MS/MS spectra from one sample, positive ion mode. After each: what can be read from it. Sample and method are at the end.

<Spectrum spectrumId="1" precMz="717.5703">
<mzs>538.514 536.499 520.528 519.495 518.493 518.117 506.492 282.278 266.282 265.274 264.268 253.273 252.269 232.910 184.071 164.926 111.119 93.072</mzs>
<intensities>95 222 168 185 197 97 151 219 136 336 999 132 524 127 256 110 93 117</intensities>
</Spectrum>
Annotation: Probably HexCer 34:1;O3, C40H77NO9, as [M+H]+. What was isolated is the M+1 isotope of that ion. Retention time: 7.4 min.

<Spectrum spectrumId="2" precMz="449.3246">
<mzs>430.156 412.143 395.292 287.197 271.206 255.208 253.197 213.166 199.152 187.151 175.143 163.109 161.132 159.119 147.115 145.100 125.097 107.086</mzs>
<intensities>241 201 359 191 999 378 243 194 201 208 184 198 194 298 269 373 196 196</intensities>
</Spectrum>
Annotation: Tentative composition C27H45O5+. Much of the strong signal is not assigned to this ion. Retention time: 2.5 min.

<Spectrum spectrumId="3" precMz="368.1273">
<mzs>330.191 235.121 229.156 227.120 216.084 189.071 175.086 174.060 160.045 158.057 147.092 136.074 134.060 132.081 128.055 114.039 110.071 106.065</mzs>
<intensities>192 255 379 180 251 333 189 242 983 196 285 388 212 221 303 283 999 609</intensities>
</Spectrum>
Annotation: Tentatively CC1(C)SC(C(NC(=O)C(N)c2ccccc2)C(=O)O)NC1C(=O)O or a related isomer (C16H21N3O5S, [M+H]+). Retention time: 0.7 min.
Candidates for C16H21N3O5S [M+H]+, with the chance of each: CC1(C)SC(C(NC(=O)C(N)c2ccccc2)C(=O)O)NC1C(=O)O 0.51; other 0.49
Peak formulas, by exact mass: 216.084 C13H14NS+ (loss of C3H8N2O5); 175.086 C10H11N2O+ (loss of C6H11NO4S); 174.060 C7H12NO2S+ (loss of C9H10N2O3); 158.057 C5H8N3O3+; 147.092 C9H11N2+; 134.060 C8H8NO+; 132.081 C9H10N+; 114.039 C5H8NS+; 110.071 C5H8N3+; 106.065 C7H8N+

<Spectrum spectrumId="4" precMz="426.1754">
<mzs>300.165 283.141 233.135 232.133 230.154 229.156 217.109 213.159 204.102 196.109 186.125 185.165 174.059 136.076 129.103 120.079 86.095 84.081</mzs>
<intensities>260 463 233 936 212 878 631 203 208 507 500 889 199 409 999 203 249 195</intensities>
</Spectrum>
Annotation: Small ions: 84.081 C5H10N+. No confident formula. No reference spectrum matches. Retention time: 2.0 min.

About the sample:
Organism: Mus musculus
Acquired on: impact
Sample: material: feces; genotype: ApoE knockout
Title: ApoE-Knockout Mice Hypoxia Antibiotics
Keywords: Fecal, Mouse, Hypoxia
